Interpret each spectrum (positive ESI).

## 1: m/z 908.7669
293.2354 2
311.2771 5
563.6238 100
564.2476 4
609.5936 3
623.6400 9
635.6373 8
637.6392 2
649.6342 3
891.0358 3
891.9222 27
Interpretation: Ion formula probably C58H102NO6+. Observed at 4188 s.

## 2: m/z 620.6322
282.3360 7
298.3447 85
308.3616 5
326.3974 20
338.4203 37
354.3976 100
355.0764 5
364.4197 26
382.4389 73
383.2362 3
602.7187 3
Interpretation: Fragment formulas: 382.4389 C26H56N+, 298.3447 C20H44N+. Ion formula probably C41H82NO2+. Observed at 4237 s.

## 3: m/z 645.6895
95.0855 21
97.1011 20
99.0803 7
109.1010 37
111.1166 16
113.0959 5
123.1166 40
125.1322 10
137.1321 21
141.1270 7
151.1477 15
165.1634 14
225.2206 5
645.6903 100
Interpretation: Candidate ion formulas, none certain: C45H89O+ (100% of fragment height). Top candidate: [M+H]+ of C45H88O. Assuming C45H89O+: peaks explained: 137.1321 C10H17+, 123.1166 C9H15+, 109.1010 C8H13+. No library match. Observed at 4242 s.

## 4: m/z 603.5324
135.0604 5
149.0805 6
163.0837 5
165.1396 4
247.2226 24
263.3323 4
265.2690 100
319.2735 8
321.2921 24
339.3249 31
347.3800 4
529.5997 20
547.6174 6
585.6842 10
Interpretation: The ion is C39H71O4+. A better scan would help confirm this. Observed at 4273 s.

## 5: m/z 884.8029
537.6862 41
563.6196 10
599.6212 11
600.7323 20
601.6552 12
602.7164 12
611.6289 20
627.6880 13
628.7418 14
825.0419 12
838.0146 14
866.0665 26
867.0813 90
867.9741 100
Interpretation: Ion formula probably C57H106NO5+. A better scan would help confirm this. Observed at 4294 s.

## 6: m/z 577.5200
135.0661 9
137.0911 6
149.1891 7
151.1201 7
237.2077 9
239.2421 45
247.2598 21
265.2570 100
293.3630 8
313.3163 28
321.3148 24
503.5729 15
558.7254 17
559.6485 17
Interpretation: The ion is C37H69O4+. A better scan would help confirm this. Observed at 4311 s.

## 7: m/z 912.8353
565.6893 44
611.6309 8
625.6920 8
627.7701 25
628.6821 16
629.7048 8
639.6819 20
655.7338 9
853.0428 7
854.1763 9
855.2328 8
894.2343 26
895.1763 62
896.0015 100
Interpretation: Ion formula probably C59H110NO5+. A better scan would help confirm this. Observed at 4334 s.

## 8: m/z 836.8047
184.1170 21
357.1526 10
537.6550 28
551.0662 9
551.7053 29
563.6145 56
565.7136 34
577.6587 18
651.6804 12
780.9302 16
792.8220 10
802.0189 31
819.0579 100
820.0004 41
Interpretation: Fragments: 792.8220 C52H106NO3+, 577.6587 C41H85+, 563.6145 C39H79O+. Ion formula probably C53H106NO5+. Observed at 4338 s.

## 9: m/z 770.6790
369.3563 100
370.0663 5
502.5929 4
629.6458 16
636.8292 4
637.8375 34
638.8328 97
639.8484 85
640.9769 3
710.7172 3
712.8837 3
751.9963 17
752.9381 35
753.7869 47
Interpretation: Ion formula probably C53H88NO2+. Observed at 4357 s.

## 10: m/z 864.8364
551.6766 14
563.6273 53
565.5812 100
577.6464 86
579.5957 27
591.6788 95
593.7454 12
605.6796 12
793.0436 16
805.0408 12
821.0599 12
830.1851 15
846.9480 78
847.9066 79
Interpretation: Ion formula probably C55H110NO5+. Observed at 4373 s.

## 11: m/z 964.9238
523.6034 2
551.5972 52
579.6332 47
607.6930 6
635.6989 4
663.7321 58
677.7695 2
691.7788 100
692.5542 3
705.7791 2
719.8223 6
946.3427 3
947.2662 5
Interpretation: Ion formula probably C61H122NO6+. Class: Glycerolipids. Observed at 4446 s.

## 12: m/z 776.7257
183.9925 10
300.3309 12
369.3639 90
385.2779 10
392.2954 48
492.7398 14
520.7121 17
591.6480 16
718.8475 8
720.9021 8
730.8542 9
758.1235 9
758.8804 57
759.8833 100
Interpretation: Ion formula probably C53H94NO2+. Observed at 4473 s.

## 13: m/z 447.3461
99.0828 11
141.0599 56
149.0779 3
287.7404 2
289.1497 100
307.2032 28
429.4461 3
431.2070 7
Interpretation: Ion formula probably C28H47O4+. Some main peaks are unassigned, so the spectrum may be mixed. Observed at 4770 s.

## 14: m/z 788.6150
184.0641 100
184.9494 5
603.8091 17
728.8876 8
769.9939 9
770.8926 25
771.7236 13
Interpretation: Ion formula probably C44H87NO8P+. Class: Glycerophospholipids. Observed at 4822 s.

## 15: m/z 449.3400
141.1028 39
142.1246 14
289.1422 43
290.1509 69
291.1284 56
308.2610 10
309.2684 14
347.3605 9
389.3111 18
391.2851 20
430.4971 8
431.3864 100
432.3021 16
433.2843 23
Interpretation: Fragments with one fitting formula: 141.1028 C7H13N2O+. No formula scored well. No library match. Observed at 4962 s.

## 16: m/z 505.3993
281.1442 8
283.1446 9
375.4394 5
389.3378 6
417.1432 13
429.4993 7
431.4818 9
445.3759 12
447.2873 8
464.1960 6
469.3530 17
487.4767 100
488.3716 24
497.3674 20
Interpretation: Losses from the precursor: NH3 to 488.3716, C2H4O2 to 445.3759. No formula scored well. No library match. Observed at 5001 s.

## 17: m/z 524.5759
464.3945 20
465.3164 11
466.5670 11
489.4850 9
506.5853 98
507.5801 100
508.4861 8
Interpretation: Ion formula probably C35H74NO+. A better scan would help confirm this. Observed at 5190 s.

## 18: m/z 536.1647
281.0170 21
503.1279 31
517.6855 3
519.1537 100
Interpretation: Likely siloxane background ion. A better scan would help confirm this. Observed at 5261 s.

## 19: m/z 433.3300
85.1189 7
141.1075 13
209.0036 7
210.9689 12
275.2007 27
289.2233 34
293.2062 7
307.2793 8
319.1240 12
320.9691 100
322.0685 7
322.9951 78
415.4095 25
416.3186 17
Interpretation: Ion formula probably C27H45O4+. Some main peaks are unassigned, so the spectrum may be mixed. Observed at 5334 s.

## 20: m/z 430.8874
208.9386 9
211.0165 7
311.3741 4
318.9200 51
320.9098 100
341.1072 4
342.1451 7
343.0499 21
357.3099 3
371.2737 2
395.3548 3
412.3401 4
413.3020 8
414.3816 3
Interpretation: Likely inorganic or metal-containing ion. Observed at 5344 s.

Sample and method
Species: Homo sapiens
Instrument: LTQ Orbitrap Velos
Time: 48 h
Material: primary lung fibroblasts
Treatment: icMERS-CoV infection
Method: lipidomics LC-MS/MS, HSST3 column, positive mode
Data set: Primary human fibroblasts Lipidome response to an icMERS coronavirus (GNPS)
